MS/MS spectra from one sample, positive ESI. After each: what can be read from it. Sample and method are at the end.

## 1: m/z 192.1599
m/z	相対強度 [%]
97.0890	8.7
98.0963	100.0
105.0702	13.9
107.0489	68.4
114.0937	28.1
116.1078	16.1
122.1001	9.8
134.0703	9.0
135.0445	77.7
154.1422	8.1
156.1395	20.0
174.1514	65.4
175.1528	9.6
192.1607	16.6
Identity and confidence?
[M+H]+ of C9H21NO3, probably Triisopropanolamine, CC(O)CN(CC(C)O)CC(C)O. Retention time: 1.3 min.

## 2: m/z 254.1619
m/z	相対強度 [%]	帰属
110.0709	7.8	C5H8N3+
132.0649	5.6
137.0709	5.1	C7H9N2O+
166.1331	8.8	C9H16N3+ (C2H4N2O2 lost)
167.1168	19.8	C9H15N2O+ (C2H5N3O lost)
169.1330	7.0	C9H17N2O+ (C2H3N3O lost)
194.1289	10.3	C10H16N3O+ (CH4N2O lost)
195.1128	100.0	C10H15N2O2+ (CH5N3 lost)
196.1167	15.6
197.1293	18.2	C10H17N2O2+ (CH3N3 lost)
220.1116	5.3
239.1547	5.1
240.9700	5.2
254.1611	11.0	C11H20N5O2+ (precursor)
Identity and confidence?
[M+H]+ of C11H19N5O2; a weak lead is Verpacamide A, NC(N)=NCCCC1NC(=O)C2CCCN2C1=O or something close to it. Class: Carboxylic acids and derivatives. A better scan would help confirm this. Confidence 0.63. Retention time: 1.4 min.
Chance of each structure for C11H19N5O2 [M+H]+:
Verpacamide A, NC(N)=NCCCC1NC(=O)C2CCCN2C1=O, p=0.63
none of these, p=0.37

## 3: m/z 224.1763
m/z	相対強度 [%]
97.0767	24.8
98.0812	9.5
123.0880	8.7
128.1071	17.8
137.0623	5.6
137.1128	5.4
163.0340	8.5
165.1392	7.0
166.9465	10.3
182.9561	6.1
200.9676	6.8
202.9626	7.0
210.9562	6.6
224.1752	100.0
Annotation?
Fragments with one fitting formula: 165.1392 C10H17N2+, 97.0767 C5H9N2+. Retention time: 7.9 min.

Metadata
Study organism: Colostethus panamansis
Mass spectrometer: maXis
Medium: R2A broth
Setting: ventral skin
Extract: ethyl acetate
Project: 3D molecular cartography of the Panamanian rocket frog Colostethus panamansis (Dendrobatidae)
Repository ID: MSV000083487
